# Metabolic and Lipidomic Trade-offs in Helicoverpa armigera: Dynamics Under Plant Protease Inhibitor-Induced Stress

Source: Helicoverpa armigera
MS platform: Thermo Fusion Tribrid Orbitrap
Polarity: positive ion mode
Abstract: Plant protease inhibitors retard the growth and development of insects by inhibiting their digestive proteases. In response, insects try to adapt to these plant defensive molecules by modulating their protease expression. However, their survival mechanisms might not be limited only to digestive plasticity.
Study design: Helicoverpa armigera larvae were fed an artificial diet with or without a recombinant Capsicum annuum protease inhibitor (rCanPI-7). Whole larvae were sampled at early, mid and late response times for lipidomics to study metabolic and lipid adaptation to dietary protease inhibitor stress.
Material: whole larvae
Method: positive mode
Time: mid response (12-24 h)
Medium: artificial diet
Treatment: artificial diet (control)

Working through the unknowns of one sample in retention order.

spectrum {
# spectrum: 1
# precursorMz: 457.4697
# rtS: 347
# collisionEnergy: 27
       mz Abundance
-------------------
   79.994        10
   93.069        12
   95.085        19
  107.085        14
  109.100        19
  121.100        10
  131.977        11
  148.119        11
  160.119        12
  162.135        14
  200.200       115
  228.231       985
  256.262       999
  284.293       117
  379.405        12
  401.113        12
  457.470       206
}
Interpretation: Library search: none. Formula candidates: C28H61N2O2+ 0.13.

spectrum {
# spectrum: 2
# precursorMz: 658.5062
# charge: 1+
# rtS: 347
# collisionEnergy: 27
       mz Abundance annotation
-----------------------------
   87.044        44 C4H7O2+
   89.059       918 C4H9O2+
   91.114        46
  122.953        39
  123.043        39
  133.085       999 C6H13O3+
  177.111       318 C8H17O4+
  221.137        61 C10H21O5+
  239.148        37
  295.225        42 C18H31O3+
  328.832        87
  380.983        40
  387.180        60
  415.248        41 C18H39O10+
  455.166       126
  459.276       164 C20H43O11+
  523.154        53
  584.579        42
}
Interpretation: Likely formula C33H68O11 ([M+NH4]+, ion C33H72NO11+). Likely class: Organooxygen compounds. Confidence 0.76.
Possible structures for C33H68O11 [M+NH4]+ (probability): C13-Alcohol-10-ethoxylate, CCCCCCCCCCCCCOCCOCCOCCOCCOCCOCCOCCOCCOCCOCCO (0.23) | CCCCCCCCCCCC(C)OCCOCCOCCOCCOCCOCCOCCOCCOCCOCCO (0.20) | CC(C)CCCCCCCCCCOCCOCCOCCOCCOCCOCCOCCOCCOCCOCCO (0.05) | other (0.52)

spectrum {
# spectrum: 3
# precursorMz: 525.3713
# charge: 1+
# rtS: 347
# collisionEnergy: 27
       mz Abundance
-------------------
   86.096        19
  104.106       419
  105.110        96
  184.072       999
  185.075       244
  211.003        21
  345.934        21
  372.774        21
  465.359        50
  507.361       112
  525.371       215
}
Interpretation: The ion is C26H55NO7P+. Likely class: Glycerophospholipids. The selected precursor is its M+1 isotope peak. Confidence 0.98.

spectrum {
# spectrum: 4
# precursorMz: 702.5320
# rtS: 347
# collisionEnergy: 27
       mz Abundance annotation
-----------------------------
   87.043        98 C4H7O2+
   89.059       825 C4H9O2+
  131.069        73 C6H11O3+
  133.085       999 C6H13O3+
  151.027        51
  177.111       261 C8H17O4+
  184.072       194
  328.881        72
  408.651        85
  425.719        59
  680.950        55
}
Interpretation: Tentatively CCCCCCCCCCCCCOCCOCCOCCOCCOCCOCCOCCOCCOCCOCCOCCO or a related isomer (C35H72O12, [M+NH4]+). Likely class: Organooxygen compounds. Confidence 0.51.
Possible structures for C35H72O12 [M+NH4]+ (probability): CCCCCCCCCCCCCOCCOCCOCCOCCOCCOCCOCCOCCOCCOCCOCCO (0.39) | CC(C)CCCCCCCCCCOCCOCCOCCOCCOCCOCCOCCOCCOCCOCCOCCO (0.04) | other (0.57)

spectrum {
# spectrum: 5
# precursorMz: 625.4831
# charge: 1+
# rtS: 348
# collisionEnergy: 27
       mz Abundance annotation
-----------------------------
   81.070       535   C6H9+
   83.085       392  C6H11+
   91.054       221   C7H7+
   93.069       305   C7H9+
   95.085       363  C7H11+
   99.080       225 C6H11O+
  107.085       260  C8H11+
  109.101       297  C8H13+
  119.085       352  C9H11+
  121.101       310  C9H13+
  123.116       287  C9H15+
  125.095       618 C8H13O+
  135.116       334 C10H15+
  140.115       231
  147.116       389 C11H15+
  149.132       355 C11H17+
  151.111       629 C10H15O+
  158.963       363
  161.131       334 C12H17+
  177.126       268 C12H17O+
  179.142       218 C12H19O+
  195.137       280 C12H19O2+
  226.951       334
  259.204       251 C18H27O+
  277.215       999 C18H29O2+
  278.219       858
  357.034       231
  407.046       240
}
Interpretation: Tentative composition C40H65O5+.

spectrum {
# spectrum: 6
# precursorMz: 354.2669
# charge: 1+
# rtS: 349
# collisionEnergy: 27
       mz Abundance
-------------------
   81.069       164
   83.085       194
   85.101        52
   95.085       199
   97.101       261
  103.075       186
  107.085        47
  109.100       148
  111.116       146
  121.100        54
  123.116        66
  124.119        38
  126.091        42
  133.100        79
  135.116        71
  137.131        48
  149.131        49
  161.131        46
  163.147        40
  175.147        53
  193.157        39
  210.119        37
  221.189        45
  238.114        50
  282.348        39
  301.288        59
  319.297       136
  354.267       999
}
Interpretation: Tentative composition C19H38NaO4+. The selected precursor is its M+1 isotope peak. Confidence 0.64.

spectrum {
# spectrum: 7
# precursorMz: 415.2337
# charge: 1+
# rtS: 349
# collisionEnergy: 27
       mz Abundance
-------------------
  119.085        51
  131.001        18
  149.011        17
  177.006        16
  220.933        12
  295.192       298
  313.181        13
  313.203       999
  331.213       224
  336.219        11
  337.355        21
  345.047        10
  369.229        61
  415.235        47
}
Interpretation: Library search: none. Formula candidates: C22H31N4O4+ 0.30; C20H36N2O5P+ 0.15.

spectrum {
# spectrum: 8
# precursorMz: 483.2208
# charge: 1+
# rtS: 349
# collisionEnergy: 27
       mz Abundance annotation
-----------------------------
   81.069       115   C6H9+
   89.059       149 C4H9O2+
   95.085       133  C7H11+
   97.025        65
  105.069        66   C8H9+
  107.085       148  C8H11+
  109.100        88  C8H13+
  119.085        51  C9H11+
  121.101        80  C9H13+
  123.116        66  C9H15+
  133.085       109 C6H13O3+
  133.100        81 C10H13+
  135.116        87 C10H15+
  147.080        53 C10H11O+
  147.116        91 C11H15+
  149.132        61 C11H17+
  159.116        67 C12H15+
  161.131        56 C12H17+
  166.962        85
  175.146        58 C13H19+
  198.988       511
  283.173        51 C12H27O7+
  342.305       141
  353.263       178
  363.179       645 C20H27O6+
  381.189       151 C20H29O7+
  391.211       125 C22H31O6+
  437.216       999 C23H33O8+
}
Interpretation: Tentative composition C24H35O10+. The call may need more than this one scan. Confidence 0.58.

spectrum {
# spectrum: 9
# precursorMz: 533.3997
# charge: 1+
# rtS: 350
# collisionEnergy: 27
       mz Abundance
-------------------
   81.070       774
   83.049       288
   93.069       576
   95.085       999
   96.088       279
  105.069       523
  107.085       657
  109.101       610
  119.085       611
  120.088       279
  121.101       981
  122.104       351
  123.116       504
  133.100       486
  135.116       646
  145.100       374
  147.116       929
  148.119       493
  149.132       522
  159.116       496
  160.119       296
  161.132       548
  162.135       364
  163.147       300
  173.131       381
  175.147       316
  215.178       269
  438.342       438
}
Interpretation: Likely formula C32H50O5 ([M+NH4]+, ion C32H54NO5+). The selected precursor is its M+1 isotope peak. Confidence 0.85.

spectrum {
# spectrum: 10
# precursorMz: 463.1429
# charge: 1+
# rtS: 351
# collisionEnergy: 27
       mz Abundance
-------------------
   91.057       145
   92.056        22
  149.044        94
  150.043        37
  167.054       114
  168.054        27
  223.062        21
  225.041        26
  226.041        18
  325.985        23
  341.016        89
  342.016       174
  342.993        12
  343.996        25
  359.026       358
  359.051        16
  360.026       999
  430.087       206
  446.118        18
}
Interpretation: Likely siloxane background ion. A better scan would help confirm this. Confidence 0.93.

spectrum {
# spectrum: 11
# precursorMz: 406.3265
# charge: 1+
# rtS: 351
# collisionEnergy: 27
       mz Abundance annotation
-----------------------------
   81.070        88   C6H9+
   93.069        42   C7H9+
   95.085       139  C7H11+
   96.088        43
  107.085        55  C8H11+
  109.101       113  C8H13+
  119.085        66  C9H11+
  121.100       111  C9H13+
  123.116        58  C9H15+
  133.100        59 C10H13+
  135.116        44 C10H15+
  145.100        55 C11H13+
  147.116        70 C11H15+
  149.132        61 C11H17+
  150.135        44
  159.116        55 C12H15+
  161.131        40 C12H17+
  162.135        46
  173.131        65 C13H17+
  175.147        45
  187.147        42
  200.150        54
  201.162        42
  214.166        46
  242.196        51
  268.212        45
  360.321       999 C22H43NNaO+
  406.326       453 C23H45NNaO3+ precursor
}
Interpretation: Likely formula C23H45NO3 ([M+Na]+, ion C23H45NNaO3+). This ion alone may not settle the call. Confidence 0.80.

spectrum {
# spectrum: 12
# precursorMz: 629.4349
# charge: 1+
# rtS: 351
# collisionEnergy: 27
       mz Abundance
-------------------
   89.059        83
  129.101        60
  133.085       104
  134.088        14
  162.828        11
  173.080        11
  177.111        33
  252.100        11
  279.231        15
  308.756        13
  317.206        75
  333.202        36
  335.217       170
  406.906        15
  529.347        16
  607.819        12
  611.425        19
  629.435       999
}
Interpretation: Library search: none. Formula candidates: C33H61N2O9+ 0.28. Losses from the precursor: H2O to 611.425. Small ions: 89.059 C4H9O2+.

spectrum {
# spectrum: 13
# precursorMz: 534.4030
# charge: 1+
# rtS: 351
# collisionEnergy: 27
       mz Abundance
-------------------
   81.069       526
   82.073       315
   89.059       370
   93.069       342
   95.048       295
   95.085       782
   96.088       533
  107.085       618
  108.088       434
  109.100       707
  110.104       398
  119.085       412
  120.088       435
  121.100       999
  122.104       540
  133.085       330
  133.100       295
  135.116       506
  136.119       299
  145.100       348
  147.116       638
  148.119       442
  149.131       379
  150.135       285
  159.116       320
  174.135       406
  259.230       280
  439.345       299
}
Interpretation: Tentative composition C32H54NO5+. The selected precursor is its M+2 isotope peak. Confidence 0.56.

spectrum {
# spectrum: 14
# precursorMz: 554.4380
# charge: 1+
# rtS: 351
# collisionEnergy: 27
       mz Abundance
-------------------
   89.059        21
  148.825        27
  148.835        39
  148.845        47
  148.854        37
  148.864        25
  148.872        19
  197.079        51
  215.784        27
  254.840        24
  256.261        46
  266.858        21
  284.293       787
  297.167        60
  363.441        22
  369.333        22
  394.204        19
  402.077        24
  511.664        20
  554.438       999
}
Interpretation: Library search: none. Formula candidates: C32H60NO6+ 0.20.

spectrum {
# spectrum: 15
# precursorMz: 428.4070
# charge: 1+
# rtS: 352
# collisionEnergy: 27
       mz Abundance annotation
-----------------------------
   85.028        81 C4H5O2+
   88.075        11
  102.091        14
  172.169        21
  199.168         7
  200.200       621 C12H26NO+
  218.210        23
  227.199        12
  228.231        19
  255.230       518 C16H31O2+
  256.262        10
  283.260        13
  312.325         7
  369.298        15
  428.407       999 C26H54NO3+ precursor
}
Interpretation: Tentative composition C26H54NO3+. Confidence 0.58.

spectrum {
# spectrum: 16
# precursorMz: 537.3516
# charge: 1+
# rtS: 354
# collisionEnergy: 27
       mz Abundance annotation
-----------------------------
  447.320        51
  459.320       231
  477.300        14
  477.330       999 C30H46NaO3+
  537.352       175 C32H50NaO5+ precursor
}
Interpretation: Tentative composition C32H50NaO5+. Confidence 0.69.
Possible structures for C32H50O5 [M+Na]+ (probability): Alisol B 23-acetate, CC(=O)OC(CC(C)C1=C2CC(O)C3C4(C)CCC(=O)C(C)(C)C4CCC3(C)C2(C)CC1)C1OC1(C)C (0.37) | Integracide B, C=C(CCC(C)C1CC=C2C3=C(C(O)C(OC(C)=O)C21C)C1(C)CC(O)C(O)C(C)(C)C1CC3)C(C)C (0.09) | other (0.54)

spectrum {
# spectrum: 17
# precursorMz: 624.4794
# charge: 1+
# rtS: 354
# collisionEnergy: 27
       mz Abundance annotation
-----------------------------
   81.069       181   C6H9+
   93.069       176   C7H9+
   95.085       202  C7H11+
   97.101       159  C7H13+
   99.080       163 C6H11O+
  105.069       126   C8H9+
  107.085       144  C8H11+
  109.101       121  C8H13+
  119.085       131  C9H11+
  121.100       163  C9H13+
  125.095       260 C8H13O+
  133.100       204 C10H13+
  135.116       210 C10H15+
  139.111       170 C9H15O+
  147.116       157 C11H15+
  149.132       165 C11H17+
  151.111       266 C10H15O+
  161.131       267 C12H17+
  163.111       155 C11H15O+
  173.131       114 C13H17+
  179.142       147 C12H19O+
  189.111       164 C9H17O4+
  195.136       203 C12H19O2+
  212.163       123 C12H22NO2+
  241.193       122 C18H25+
  259.204       114 C18H27O+
  277.214       999 C18H29O2+
  295.225       179 C18H31O3+
}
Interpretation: Tentative composition C36H66NO7+. Confidence 0.51.

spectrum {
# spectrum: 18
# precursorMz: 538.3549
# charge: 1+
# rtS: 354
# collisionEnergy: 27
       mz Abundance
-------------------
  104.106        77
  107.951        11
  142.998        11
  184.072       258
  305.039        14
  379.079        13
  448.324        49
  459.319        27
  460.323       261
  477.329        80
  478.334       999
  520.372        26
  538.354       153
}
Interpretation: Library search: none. Formula candidates: C30H52NO5S+ 0.15. Losses from the precursor: C2H4O2 to 478.334. Small ions: 104.106 C5H14NO+.

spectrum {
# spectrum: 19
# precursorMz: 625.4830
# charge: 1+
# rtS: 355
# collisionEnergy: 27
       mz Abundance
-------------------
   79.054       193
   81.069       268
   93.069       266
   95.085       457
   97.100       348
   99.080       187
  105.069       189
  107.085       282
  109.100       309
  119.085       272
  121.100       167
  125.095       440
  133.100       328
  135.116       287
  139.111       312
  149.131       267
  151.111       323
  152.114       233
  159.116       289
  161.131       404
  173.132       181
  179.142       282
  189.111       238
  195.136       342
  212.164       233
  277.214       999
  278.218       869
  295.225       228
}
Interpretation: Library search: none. Formula: undetermined. Small ions: 97.100 C7H13+.
